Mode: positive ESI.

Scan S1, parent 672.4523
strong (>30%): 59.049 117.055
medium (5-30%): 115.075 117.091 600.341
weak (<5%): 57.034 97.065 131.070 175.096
Formula candidates: C32H66NO13+ (score 0.52, explains 91%). The first would be C32H62O13 as [M+NH4]+. Under C32H66NO13+: assigned ions: 117.091 C6H13O2+, 117.055 C5H9O3+, 115.075 C6H11O2+, 59.049 C3H7O+. It comes off at 18.2 min.

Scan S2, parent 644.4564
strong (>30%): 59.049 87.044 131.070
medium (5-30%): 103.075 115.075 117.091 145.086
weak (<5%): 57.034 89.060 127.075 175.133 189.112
Ion formula probably C31H66NO12+. (p = 0.66). It comes off at 18.4 min.
Peak formulas, by exact mass: m/z 175.133 C9H19O3+ | m/z 145.086 C7H13O3+ | m/z 131.070 C6H11O3+ | m/z 127.075 C7H11O2+ | m/z 117.091 C6H13O2+ | m/z 115.075 C6H11O2+ | m/z 103.075 C5H11O2+ | m/z 87.044 C4H7O2+ | m/z 59.049 C3H7O+ | m/z 57.034 C3H5O+

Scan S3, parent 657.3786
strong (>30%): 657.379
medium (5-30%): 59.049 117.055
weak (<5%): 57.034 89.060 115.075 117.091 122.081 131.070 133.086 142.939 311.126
Fragments with one fitting formula: 117.055 C5H9O3+, 89.060 C4H9O2+, 59.049 C3H7O+, 57.034 C3H5O+. It comes off at 18.4 min.

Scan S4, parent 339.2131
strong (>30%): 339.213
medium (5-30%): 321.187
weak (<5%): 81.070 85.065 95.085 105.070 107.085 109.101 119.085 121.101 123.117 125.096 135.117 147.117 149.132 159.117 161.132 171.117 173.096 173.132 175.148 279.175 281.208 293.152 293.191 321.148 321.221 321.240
Fragments with one fitting formula: 173.132 C13H17+, 171.117 C13H15+, 161.132 C12H17+, 159.117 C12H15+, 149.132 C11H17+, 147.117 C11H15+, 135.117 C10H15+, 123.117 C9H15+, 121.101 C9H13+, 119.085 C9H11+, 109.101 C8H13+, 107.085 C8H11+, 105.070 C8H9+, 95.085 C7H11+, 81.070 C6H9+. It comes off at 18.4 min.

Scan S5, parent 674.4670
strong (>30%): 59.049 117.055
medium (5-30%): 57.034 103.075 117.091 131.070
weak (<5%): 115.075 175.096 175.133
Ion formula probably C32H68NO13+. (p = 0.67). It comes off at 18.3 min.
Peak formulas, by exact mass: m/z 175.133 C9H19O3+ | m/z 175.096 C8H15O4+ | m/z 131.070 C6H11O3+ | m/z 117.091 C6H13O2+ | m/z 117.055 C5H9O3+ | m/z 115.075 C6H11O2+ | m/z 103.075 C5H11O2+ | m/z 59.049 C3H7O+ | m/z 57.034 C3H5O+
Candidates for C32H64O13 [M+NH4]+, with the chance of each: CC(O)COC(C)COC(C)COC(C)COC(C)COC(C)COC(C)COC(C)COC(C)COC(C)COCC(=O)O (in silico), p=0.13 | none of these, p=0.87

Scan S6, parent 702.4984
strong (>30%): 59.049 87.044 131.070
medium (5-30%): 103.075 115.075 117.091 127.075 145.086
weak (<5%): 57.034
Likely formula C34H68O13 ([M+NH4]+, ion C34H72NO13+). (p = 0.83). It comes off at 18.7 min.
Peak formulas, by exact mass: m/z 145.086 C7H13O3+ | m/z 131.070 C6H11O3+ | m/z 127.075 C7H11O2+ | m/z 117.091 C6H13O2+ | m/z 115.075 C6H11O2+ | m/z 103.075 C5H11O2+ | m/z 87.044 C4H7O2+ | m/z 59.049 C3H7O+

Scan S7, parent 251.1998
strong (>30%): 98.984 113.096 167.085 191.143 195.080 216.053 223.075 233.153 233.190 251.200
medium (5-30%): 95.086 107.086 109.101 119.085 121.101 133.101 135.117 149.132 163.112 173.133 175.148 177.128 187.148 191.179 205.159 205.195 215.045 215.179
Likely formula C16H26O2 ([M+H]+, ion C16H27O2+). (p = 0.73). It comes off at 18.6 min.
Peak formulas, by exact mass: m/z 251.200 C16H27O2+ (precursor) | m/z 233.190 C16H25O+ | m/z 215.179 C16H23+ | m/z 205.195 C15H25+ | m/z 205.159 C14H21O+ | m/z 191.179 C14H23+ | m/z 191.143 C13H19O+ | m/z 187.148 C14H19+ | m/z 177.128 C12H17O+ | m/z 175.148 C13H19+ | m/z 173.133 C13H17+ | m/z 163.112 C11H15O+ | m/z 149.132 C11H17+ | m/z 135.117 C10H15+ | m/z 133.101 C10H13+ | m/z 121.101 C9H13+ | m/z 119.085 C9H11+ | m/z 113.096 C7H13O+ | m/z 109.101 C8H13+ | m/z 107.086 C8H11+ | m/z 95.086 C7H11+
Candidates for C16H26O2 [M+H]+, with the chance of each: Sclareolide, CC1(C)CCCC2(C)C1CCC1(C)OC(=O)CC12, p=0.23 | CC1CCC2C(C)(C)CCCC23CC(=O)OC13C, p=0.08 | CC1CCCC2(C)C1CCC(C)C21CCC(=O)O1, p=0.04 | none of these, p=0.65

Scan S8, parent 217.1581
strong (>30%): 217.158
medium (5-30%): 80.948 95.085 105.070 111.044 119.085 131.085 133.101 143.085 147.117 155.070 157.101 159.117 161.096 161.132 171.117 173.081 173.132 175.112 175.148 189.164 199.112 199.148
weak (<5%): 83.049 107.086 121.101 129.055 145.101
Ion formula C15H21O+; adduct and structure open. (p = 0.99). It comes off at 18.3 min.
Peak formulas, by exact mass: m/z 217.158 C15H21O+ (precursor) | m/z 199.148 C15H19+ | m/z 189.164 C14H21+ | m/z 175.148 C13H19+ | m/z 175.112 C12H15O+ | m/z 173.132 C13H17+ | m/z 171.117 C13H15+ | m/z 161.132 C12H17+ | m/z 161.096 C11H13O+ | m/z 159.117 C12H15+ | m/z 157.101 C12H13+ | m/z 147.117 C11H15+ | m/z 145.101 C11H13+ | m/z 143.085 C11H11+ | m/z 133.101 C10H13+ | m/z 131.085 C10H11+ | m/z 121.101 C9H13+ | m/z 119.085 C9H11+ | m/z 107.086 C8H11+ | m/z 105.070 C8H9+ | m/z 95.085 C7H11+ | m/z 83.049 C5H7O+

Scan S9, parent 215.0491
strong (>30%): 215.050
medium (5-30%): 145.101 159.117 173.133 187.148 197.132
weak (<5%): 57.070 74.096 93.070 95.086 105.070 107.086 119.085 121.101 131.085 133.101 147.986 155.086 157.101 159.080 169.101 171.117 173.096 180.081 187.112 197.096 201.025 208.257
Fragments with one fitting formula: 95.086 C7H11+, 93.070 C7H9+, 57.070 C4H9+. It comes off at 18.6 min.

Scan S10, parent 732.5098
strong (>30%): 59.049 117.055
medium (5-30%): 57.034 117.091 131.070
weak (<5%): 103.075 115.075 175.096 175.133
Ion formula probably C35H74NO14+. (p = 0.57). It comes off at 18.7 min.
Peak formulas, by exact mass: m/z 175.133 C9H19O3+ | m/z 131.070 C6H11O3+ | m/z 117.091 C6H13O2+ | m/z 117.055 C5H9O3+ | m/z 59.049 C3H7O+ | m/z 57.034 C3H5O+
Candidates for C35H70O14 [M+NH4]+, with the chance of each: CC(O)COC(C)COC(C)COC(C)COC(C)COC(C)COC(C)COC(C)COC(C)COC(C)COC(C)COCC(=O)O (in silico), p=0.10 | none of these, p=0.90

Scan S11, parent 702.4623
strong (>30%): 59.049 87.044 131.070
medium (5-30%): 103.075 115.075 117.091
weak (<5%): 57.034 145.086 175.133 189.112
Likely formula C33H64O14 ([M+NH4]+, ion C33H68NO14+). Class: Carboxylic acids and derivatives. (p = 0.90). It comes off at 18.7 min.
Peak formulas, by exact mass: m/z 175.133 C9H19O3+ | m/z 131.070 C6H11O3+ | m/z 117.091 C6H13O2+ | m/z 115.075 C6H11O2+ | m/z 103.075 C5H11O2+ | m/z 87.044 C4H7O2+ | m/z 59.049 C3H7O+ | m/z 57.034 C3H5O+

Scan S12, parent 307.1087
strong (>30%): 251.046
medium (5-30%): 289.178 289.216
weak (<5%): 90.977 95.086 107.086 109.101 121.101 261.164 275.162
Ion formula probably C16H20O4P+. (p = 0.58). It comes off at 18.7 min.
Peak formulas, by exact mass: m/z 251.046 C12H12O4P+ | m/z 109.101 C8H13+
Candidates for C16H19O4P [M+H]+, with the chance of each: butyl diphenyl phosphate, CCCCOP(=O)(Oc1ccccc1)Oc1ccccc1, p=0.38 | 2-methylpropyl diphenyl phosphate, CC(C)COP(=O)(Oc1ccccc1)Oc1ccccc1, p=0.05 | none of these, p=0.57

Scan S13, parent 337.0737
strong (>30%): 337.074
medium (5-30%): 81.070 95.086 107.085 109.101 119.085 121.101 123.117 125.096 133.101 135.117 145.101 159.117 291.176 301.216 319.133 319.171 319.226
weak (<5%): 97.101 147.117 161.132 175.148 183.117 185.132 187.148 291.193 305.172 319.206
Fragments with one fitting formula: 159.117 C12H15+, 147.117 C11H15+, 145.101 C11H13+, 135.117 C10H15+, 133.101 C10H13+, 123.117 C9H15+, 121.101 C9H13+, 119.085 C9H11+, 109.101 C8H13+, 107.085 C8H11+, 97.101 C7H13+, 95.086 C7H11+, 81.070 C6H9+. It comes off at 18.6 min.

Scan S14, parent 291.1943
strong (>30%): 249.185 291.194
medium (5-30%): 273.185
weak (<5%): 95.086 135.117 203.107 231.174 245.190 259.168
Ion formula probably C18H27O3+. A better scan would help confirm this. (p = 0.88). It comes off at 18.8 min.
Peak formulas, by exact mass: m/z 291.194 C18H27O3+ (precursor) | m/z 273.185 C18H25O2+ | m/z 249.185 C16H25O2+

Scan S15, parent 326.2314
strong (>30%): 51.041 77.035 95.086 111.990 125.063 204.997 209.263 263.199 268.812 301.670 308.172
Ion formula probably C18H32NO4+. Another ion of the same compound would help confirm this. It comes off at 18.8 min.

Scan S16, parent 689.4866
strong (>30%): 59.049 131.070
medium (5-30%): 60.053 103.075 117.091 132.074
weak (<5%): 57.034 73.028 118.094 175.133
Likely formula C33H66O13 ([M+NH4]+, ion C33H70NO13+). What was isolated is the M+1 isotope of that ion. (p = 0.86). It comes off at 18.6 min.

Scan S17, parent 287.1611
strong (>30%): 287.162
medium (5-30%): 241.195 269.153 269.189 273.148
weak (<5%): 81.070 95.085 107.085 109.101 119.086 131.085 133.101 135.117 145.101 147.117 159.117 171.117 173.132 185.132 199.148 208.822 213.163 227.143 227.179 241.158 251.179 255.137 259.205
Ion formula C16H24NaO3+; adduct and structure open. Another ion of the same compound would help confirm this. (p = 0.97). It comes off at 18.4 min.
Peak formulas, by exact mass: m/z 287.162 C16H24NaO3+ (precursor) | m/z 227.143 C16H19O+ | m/z 213.163 C16H21+ | m/z 199.148 C15H19+ | m/z 185.132 C14H17+ | m/z 173.132 C13H17+ | m/z 171.117 C13H15+ | m/z 159.117 C12H15+ | m/z 147.117 C11H15+ | m/z 145.101 C11H13+ | m/z 135.117 C10H15+ | m/z 133.101 C10H13+ | m/z 131.085 C10H11+ | m/z 119.086 C9H11+ | m/z 109.101 C8H13+ | m/z 107.085 C8H11+ | m/z 95.085 C7H11+ | m/z 81.070 C6H9+

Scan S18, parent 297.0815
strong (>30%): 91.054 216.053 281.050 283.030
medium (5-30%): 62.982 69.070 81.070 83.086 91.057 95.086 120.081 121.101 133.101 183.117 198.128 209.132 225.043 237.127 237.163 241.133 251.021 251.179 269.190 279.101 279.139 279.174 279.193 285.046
Fragments with one fitting formula: 95.086 C7H11+, 91.054 C7H7+, 83.086 C6H11+, 81.070 C6H9+, 69.070 C5H9+. Often a marker: 91.054 (benzyl or tropylium); isomers are possible. It comes off at 18.6 min.

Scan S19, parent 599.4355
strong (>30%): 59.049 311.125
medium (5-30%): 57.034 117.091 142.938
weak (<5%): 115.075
Likely PPG (10), CC(O)COC(C)COC(C)COC(C)COC(C)COC(C)COC(C)COC(C)COC(C)COC(C)CO (C30H62O11, [M+H]+). Class: Organooxygen compounds. (p = 0.70). It comes off at 18.4 min.
Peak formulas, by exact mass: m/z 117.091 C6H13O2+ | m/z 115.075 C6H11O2+ | m/z 59.049 C3H7O+ | m/z 57.034 C3H5O+
Candidates for C30H62O11 [M+H]+, with the chance of each: PPG (10), CC(O)COC(C)COC(C)COC(C)COC(C)COC(C)COC(C)COC(C)COC(C)COC(C)CO, p=0.70 | CC(O)COC(C)COC(C)COC(C)COC(C)COCC(C)OCC(C)OCC(C)OCC(C)OCC(C)O, p=0.05 | none of these, p=0.25

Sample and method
MS platform: Q Exactive HF
Study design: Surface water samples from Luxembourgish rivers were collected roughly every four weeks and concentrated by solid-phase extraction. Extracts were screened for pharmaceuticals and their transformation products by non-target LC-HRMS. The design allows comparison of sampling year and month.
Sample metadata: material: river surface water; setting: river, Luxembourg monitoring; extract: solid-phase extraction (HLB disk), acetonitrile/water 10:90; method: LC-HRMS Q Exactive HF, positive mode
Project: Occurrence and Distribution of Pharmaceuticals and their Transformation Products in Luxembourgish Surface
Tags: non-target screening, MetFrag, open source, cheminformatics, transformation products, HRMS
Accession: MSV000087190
